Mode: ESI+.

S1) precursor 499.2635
121.099/4
143.090/4
170.095/4
173.136/5
339.151/4
355.268/10
411.705/4
435.248/11 = C26H36NaO4+ (loss of CH2O2 + H2O)
436.250/6
447.246/6
447.746/4
450.241/3
451.240/5
452.884/5
453.261/100 = C26H38NaO5+ (loss of CH2O2)
454.258/38
471.275/13
473.277/4
Annotation: Best ion formula, uncertain: C27H40NaO7+. A better scan would help confirm this. Estimated probability 0.77. Eluted at 296 s.

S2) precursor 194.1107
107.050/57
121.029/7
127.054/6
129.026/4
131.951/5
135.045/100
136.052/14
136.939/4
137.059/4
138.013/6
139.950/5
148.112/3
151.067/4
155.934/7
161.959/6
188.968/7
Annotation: No confident formula. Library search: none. Eluted at 309 s.

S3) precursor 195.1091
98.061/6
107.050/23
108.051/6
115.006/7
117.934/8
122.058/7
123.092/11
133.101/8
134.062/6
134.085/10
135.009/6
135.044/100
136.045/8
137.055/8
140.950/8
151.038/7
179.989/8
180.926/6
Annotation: Fragments with one fitting formula: 133.101 C10H13+. No confident formula. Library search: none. Eluted at 311 s.

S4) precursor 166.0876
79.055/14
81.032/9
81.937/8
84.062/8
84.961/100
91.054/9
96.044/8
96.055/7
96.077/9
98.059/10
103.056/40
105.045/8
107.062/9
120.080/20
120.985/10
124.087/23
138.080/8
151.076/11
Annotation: Fragments with one fitting formula: 120.080 C8H10N+, 91.054 C7H7+, 79.055 C6H7+. Often a marker: 120.080 (phenylalanine immonium); isomers are possible. No confident formula. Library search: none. Eluted at 317 s.

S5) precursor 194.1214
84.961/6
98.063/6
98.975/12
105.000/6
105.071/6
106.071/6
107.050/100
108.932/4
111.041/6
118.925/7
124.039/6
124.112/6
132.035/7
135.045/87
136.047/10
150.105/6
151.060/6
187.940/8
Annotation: No confident formula. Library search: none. Eluted at 320 s.

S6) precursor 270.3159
80.948/1
84.966/1
85.100/1
86.061/1
102.127/2 = C6H16N+
114.126/2
158.197/2
184.209/2
186.222/27 = C12H28N+ (loss of C6H12)
187.225/4
188.228/1
200.926/1
203.057/1
217.053/1
236.108/1
254.244/1
256.257/1
270.316/100 = C18H40N+ precursor
Annotation: Composition C18H40N+; not identified further. A better scan would help confirm this. Estimated probability 0.97. Eluted at 324 s.

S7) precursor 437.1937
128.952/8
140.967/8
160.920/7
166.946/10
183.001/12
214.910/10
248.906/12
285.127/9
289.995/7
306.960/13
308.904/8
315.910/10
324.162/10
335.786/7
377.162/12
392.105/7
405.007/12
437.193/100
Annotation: Best ion formula, uncertain: C24H30NaO6+. A better scan would help confirm this. Eluted at 327 s.

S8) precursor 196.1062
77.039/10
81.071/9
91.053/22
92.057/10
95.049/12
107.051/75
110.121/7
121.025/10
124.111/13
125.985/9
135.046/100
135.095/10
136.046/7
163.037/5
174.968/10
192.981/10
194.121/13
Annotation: Best ion formula, uncertain: C11H15O3+. What was isolated is the M+1 isotope of that ion. Eluted at 332 s.

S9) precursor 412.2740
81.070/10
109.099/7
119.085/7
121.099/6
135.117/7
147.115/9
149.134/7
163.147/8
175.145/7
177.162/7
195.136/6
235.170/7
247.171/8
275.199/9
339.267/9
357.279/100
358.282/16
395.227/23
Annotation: Fragments with one fitting formula: 135.117 C10H15+, 119.085 C9H11+, 81.070 C6H9+. No confident formula. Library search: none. Eluted at 356 s.

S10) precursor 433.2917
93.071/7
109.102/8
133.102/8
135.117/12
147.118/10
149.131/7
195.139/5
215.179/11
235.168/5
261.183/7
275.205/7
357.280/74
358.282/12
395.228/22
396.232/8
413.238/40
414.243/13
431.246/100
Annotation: Composition C24H42NaO5+; not identified further. Another ion of the same compound would help confirm this. Some main peaks are unassigned, so the spectrum may be mixed. Eluted at 357 s.

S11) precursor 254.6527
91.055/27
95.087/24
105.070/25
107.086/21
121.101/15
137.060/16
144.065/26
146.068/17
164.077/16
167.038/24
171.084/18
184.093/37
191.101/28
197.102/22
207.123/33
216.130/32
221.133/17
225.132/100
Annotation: No confident formula. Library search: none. Eluted at 357 s.

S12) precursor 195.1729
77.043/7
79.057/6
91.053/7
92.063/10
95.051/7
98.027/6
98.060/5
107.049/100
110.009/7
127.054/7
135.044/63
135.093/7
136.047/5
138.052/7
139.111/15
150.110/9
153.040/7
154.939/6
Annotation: Best ion formula, uncertain: C13H23O+. Eluted at 369 s.

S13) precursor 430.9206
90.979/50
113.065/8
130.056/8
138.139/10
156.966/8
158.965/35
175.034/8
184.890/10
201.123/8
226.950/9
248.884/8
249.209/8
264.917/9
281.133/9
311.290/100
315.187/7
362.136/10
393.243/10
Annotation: Likely inorganic or metal-containing ion. A better scan would help confirm this. Estimated probability 0.69. Eluted at 382 s.

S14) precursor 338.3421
79.055/24 = C6H7+
81.070/53 = C6H9+
83.085/100 = C6H11+
85.102/35
93.070/43 = C7H9+
95.085/74 = C7H11+
97.065/39 = C6H9O+
97.101/49 = C7H13+
100.075/61 = C5H10NO+
107.086/61 = C8H11+
109.100/22
111.081/39 = C7H11O+
111.117/31 = C8H15+
121.102/46 = C9H13+
125.097/47
128.107/35 = C7H14NO+
156.139/33 = C9H18NO+
338.341/31 = C22H44NO+ precursor
Annotation: Ion C22H44NO+, likely [M+H]+ of C22H43NO; structure open. Likely class: Fatty Acyls. Estimated probability 0.95. Eluted at 384 s.

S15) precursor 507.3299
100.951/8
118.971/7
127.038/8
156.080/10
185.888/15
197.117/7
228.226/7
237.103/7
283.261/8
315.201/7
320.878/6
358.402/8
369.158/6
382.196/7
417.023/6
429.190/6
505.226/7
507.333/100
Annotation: Best ion formula, uncertain: C29H47O7+. A better scan would help confirm this. Eluted at 399 s.

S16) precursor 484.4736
85.101/9 = C6H13+
90.977/12
102.089/11
128.955/10
158.964/9
216.922/12
228.231/69 = C14H30NO+
229.237/45
255.235/18
256.262/22 = C16H34NO+
283.263/100 = C18H35O2+
295.121/9
311.298/10
312.314/10
377.237/9
409.223/10
437.272/11
484.474/78 = C30H62NO3+ precursor
Annotation: Best ion formula, uncertain: C30H62NO3+. Estimated probability 0.76. Eluted at 399 s.

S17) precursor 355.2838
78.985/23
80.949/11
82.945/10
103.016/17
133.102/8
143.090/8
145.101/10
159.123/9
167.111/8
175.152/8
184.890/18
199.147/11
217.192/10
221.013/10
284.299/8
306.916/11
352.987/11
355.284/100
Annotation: Best ion formula, uncertain: C21H39O4+. A better scan would help confirm this. Some main peaks are unassigned, so the spectrum may be mixed. Eluted at 403 s.

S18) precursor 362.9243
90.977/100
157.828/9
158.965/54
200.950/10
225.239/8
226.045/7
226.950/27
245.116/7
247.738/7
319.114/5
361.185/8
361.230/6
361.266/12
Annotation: Likely inorganic or metal-containing ion. Estimated probability 0.80. Eluted at 405 s.

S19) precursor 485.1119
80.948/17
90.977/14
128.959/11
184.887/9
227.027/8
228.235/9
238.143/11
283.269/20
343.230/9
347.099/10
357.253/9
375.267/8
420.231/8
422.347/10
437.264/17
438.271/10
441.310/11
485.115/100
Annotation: Best ion formula, uncertain: C23H21F3N2NaO3S+. Another ion of the same compound would help confirm this. Eluted at 410 s.

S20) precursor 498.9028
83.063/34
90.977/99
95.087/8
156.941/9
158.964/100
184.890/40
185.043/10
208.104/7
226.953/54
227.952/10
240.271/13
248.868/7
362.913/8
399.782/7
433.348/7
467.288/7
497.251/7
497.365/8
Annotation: Likely inorganic or metal-containing ion. Estimated probability 0.80. Eluted at 410 s.

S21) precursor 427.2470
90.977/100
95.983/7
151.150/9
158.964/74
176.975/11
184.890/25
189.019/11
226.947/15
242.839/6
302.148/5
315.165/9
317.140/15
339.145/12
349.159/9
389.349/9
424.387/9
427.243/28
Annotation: Best ion formula, uncertain: C24H36NaO5+. A better scan would help confirm this. Some main peaks are unassigned, so the spectrum may be mixed. Eluted at 412 s.

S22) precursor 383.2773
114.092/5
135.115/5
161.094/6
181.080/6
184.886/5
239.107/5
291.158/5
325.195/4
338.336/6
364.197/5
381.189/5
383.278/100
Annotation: Best ion formula, uncertain: C22H39O5+. A better scan would help confirm this. Eluted at 417 s.

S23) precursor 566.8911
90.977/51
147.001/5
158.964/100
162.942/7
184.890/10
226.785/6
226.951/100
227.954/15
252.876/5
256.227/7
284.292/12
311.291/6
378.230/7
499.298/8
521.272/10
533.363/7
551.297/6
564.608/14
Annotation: Likely salt cluster ion: C8O8F12Na5+. A better scan would help confirm this. Estimated probability 0.80. Eluted at 419 s.

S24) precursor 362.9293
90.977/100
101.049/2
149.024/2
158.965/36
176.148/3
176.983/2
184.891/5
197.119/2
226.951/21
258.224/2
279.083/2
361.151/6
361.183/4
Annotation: Likely inorganic or metal-containing ion. Estimated probability 0.80. Eluted at 419 s.

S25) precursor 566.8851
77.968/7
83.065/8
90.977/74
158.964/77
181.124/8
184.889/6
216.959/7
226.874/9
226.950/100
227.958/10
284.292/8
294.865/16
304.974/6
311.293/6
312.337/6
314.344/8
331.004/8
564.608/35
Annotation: Likely salt cluster ion: C8O8F12Na5+. A better scan would help confirm this. Estimated probability 0.73. Eluted at 419 s.

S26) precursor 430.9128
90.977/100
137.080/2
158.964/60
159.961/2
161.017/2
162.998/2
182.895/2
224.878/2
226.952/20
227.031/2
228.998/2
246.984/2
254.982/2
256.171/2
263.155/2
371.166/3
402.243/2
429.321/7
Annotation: Likely salt cluster ion: C6H6O12Na7+. Estimated probability 0.84. Eluted at 421 s.

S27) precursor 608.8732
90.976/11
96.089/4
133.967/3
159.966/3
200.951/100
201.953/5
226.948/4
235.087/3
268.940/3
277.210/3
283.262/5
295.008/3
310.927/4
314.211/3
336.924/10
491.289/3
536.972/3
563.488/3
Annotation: Likely inorganic or metal-containing ion. Estimated probability 0.80. Eluted at 421 s.

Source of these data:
Species: Cutibacterium acnes
Acquired on: maXis
Study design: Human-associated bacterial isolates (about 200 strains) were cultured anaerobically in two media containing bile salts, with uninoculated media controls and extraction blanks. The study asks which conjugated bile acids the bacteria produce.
Sample metadata: method: polar C18 reverse phase, positive ESI, maXis Q-ToF; time: 72 h anaerobic incubation; extract: methanol; medium: reinforced clostridial medium with bile salts; material: bacterial culture; strain: Propionibacterium acnes HL001PA1
Dataset: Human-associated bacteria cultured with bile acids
